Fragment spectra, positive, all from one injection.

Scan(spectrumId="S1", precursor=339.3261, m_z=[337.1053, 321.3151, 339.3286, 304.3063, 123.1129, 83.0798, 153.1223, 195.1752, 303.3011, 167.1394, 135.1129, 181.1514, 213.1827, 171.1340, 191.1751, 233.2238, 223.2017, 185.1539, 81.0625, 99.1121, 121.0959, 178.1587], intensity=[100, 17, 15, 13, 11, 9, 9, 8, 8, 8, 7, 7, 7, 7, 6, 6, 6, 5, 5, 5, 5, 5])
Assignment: Tentative composition C22H43O2+. Some main peaks are unassigned, so the spectrum may be mixed. Retention time: 5.4 min.

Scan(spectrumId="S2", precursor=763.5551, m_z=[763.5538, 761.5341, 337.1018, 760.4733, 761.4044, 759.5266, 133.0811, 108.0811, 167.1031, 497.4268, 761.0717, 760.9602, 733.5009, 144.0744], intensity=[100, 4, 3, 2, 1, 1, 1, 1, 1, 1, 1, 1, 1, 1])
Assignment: Fragments with one fitting formula: 144.0744 C5H10N3O2+, 108.0811 C7H10N+. Retention time: 5.5 min.

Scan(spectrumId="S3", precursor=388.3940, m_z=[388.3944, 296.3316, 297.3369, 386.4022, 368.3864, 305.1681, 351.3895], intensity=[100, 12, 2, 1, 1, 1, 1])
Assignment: [M]+ of C27H50N; probably N-Benzyldimethylstearyl ammonium, CCCCCCCCCCCCCCCCCC[N+](C)(C)Cc1ccccc1 or a near isomer. Class: Benzene and substituted derivatives. Estimated probability 0.72. Retention time: 5.5 min.
Ranked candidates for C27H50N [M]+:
- 0.72 N-Benzyldimethylstearyl ammonium, CCCCCCCCCCCCCCCCCC[N+](C)(C)Cc1ccccc1
- 0.04 benzyl-dipropyl-tetradecylazanium, CCCCCCCCCCCCCC[N+](CCC)(CCC)Cc1ccccc1
- 0.24 something else
Fragment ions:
- m/z 296.3316 C20H42N+ loss of C7H8
- m/z 388.3944 C27H50N+ precursor

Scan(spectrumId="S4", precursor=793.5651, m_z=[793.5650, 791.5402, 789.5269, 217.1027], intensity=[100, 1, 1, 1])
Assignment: Tentative composition C44H83NaO8P+. Another ion of the same compound would help confirm this. Retention time: 5.3 min.

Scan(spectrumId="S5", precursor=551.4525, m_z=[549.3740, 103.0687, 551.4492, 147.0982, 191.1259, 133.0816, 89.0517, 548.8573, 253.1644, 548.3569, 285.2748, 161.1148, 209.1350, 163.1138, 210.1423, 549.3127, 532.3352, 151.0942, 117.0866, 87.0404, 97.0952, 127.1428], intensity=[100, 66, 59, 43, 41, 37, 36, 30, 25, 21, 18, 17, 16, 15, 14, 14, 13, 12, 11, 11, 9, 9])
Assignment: Tentative composition C30H63O8+. This scan alone may not settle the call. Retention time: 5.4 min.

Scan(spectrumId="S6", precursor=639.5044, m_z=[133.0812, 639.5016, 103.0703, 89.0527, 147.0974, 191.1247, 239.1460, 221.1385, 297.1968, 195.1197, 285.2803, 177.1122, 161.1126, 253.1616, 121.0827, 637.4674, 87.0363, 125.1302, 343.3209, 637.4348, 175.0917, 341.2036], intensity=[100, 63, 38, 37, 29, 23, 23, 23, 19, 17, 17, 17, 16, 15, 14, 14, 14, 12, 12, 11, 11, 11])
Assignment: Fragments with one fitting formula: 125.1302 C9H17+. Retention time: 5.3 min.

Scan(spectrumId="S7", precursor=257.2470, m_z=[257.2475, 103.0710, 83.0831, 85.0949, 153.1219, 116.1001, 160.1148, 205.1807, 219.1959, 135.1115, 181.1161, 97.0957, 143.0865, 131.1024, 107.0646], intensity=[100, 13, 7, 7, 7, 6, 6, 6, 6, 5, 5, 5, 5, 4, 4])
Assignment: The ion is C16H33O2+. This scan alone may not settle the call. Retention time: 5.5 min.

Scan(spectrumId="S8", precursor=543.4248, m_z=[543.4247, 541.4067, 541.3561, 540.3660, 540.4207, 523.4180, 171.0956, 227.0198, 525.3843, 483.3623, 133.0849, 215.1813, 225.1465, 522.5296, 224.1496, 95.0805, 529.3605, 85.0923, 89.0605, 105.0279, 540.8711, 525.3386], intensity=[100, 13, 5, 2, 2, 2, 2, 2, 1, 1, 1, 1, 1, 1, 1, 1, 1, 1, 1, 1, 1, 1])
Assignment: Precursor loses HF to 523.4180. Fragments with one fitting formula: 89.0605 C4H9O2+. Retention time: 5.6 min.

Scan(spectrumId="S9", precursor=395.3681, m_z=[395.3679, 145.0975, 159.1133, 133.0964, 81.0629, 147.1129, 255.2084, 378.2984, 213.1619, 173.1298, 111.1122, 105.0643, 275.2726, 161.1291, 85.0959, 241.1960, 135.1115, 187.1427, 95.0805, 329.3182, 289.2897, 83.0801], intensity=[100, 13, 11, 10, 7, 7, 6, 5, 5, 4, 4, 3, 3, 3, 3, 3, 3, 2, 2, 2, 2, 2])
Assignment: Tentative composition C29H47+. This scan alone may not settle the call. Retention time: 5.2 min.

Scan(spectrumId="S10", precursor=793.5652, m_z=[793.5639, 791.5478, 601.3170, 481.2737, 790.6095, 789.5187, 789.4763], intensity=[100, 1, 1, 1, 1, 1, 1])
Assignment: Tentative composition C44H83NaO8P+. Another ion of the same compound would help confirm this. Retention time: 5.3 min.

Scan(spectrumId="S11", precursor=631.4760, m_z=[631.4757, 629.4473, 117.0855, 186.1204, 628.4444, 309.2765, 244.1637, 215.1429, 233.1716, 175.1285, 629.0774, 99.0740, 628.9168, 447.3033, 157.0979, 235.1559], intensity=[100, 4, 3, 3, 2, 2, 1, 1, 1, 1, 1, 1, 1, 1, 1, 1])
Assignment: The ion is C33H68NaO9+. Another ion of the same compound would help confirm this. Retention time: 5.5 min.

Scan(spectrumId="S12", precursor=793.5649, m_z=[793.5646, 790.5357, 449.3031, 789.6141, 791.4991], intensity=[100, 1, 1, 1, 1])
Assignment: Tentative composition C44H83NaO8P+. Another ion of the same compound would help confirm this. Retention time: 5.3 min.

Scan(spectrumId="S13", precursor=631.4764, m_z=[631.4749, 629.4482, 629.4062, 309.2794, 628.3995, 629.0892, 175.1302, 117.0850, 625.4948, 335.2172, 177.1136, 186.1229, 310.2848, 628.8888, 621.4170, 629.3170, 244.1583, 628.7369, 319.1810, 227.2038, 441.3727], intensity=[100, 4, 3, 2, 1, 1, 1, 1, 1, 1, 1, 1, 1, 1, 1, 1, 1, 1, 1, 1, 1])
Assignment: The ion is C33H68NaO9+. Another ion of the same compound would help confirm this. Retention time: 5.5 min.

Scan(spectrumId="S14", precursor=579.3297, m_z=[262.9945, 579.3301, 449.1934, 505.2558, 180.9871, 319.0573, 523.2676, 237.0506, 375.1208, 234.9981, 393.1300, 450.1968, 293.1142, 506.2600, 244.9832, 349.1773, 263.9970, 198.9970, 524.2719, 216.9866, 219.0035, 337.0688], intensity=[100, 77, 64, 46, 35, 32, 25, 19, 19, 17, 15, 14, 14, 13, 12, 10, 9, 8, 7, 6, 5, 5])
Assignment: Tentative composition C28H52O10P+. Estimated probability 0.67. Retention time: 5.3 min.
Fragment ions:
- m/z 180.9871 C4H6O6P+
- m/z 216.9866 C7H6O6P+
- m/z 219.0035 C7H8O6P+
- m/z 234.9981 C7H8O7P+
- m/z 237.0506 C8H14O6P+
- m/z 244.9832 C8H6O7P+
- m/z 337.0688 C12H18O9P+
- m/z 349.1773 C16H30O6P+
- m/z 393.1300 C16H26O9P+
- m/z 449.1934 C20H34O9P+
- m/z 505.2558 C24H42O9P+ loss of C4H10O
- m/z 523.2676 C24H44O10P+ loss of C4H8
- m/z 579.3301 C28H52O10P+ precursor

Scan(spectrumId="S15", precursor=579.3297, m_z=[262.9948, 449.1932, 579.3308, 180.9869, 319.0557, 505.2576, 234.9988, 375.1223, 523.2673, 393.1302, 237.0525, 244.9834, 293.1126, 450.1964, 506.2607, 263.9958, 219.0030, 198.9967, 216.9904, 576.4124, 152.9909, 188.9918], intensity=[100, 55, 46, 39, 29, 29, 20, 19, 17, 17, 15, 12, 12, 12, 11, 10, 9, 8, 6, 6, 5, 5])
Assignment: Tentative composition C28H52O10P+. Another ion of the same compound would help confirm this. Estimated probability 0.73. Retention time: 5.3 min.
Fragment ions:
- m/z 180.9869 C4H6O6P+
- m/z 216.9904 C7H6O6P+
- m/z 219.0030 C7H8O6P+
- m/z 234.9988 C7H8O7P+
- m/z 244.9834 C8H6O7P+
- m/z 293.1126 C12H22O6P+
- m/z 393.1302 C16H26O9P+
- m/z 449.1932 C20H34O9P+
- m/z 505.2576 C24H42O9P+ loss of C4H10O
- m/z 523.2673 C24H44O10P+ loss of C4H8
- m/z 579.3308 C28H52O10P+ precursor

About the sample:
Organism: Homo sapiens
Instrument: maXis
Study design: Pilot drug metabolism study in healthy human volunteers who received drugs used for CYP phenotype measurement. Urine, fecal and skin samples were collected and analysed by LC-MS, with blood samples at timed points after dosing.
Material: skin
Clinical group: healthy
Data set: DrugMetabolism
Keywords: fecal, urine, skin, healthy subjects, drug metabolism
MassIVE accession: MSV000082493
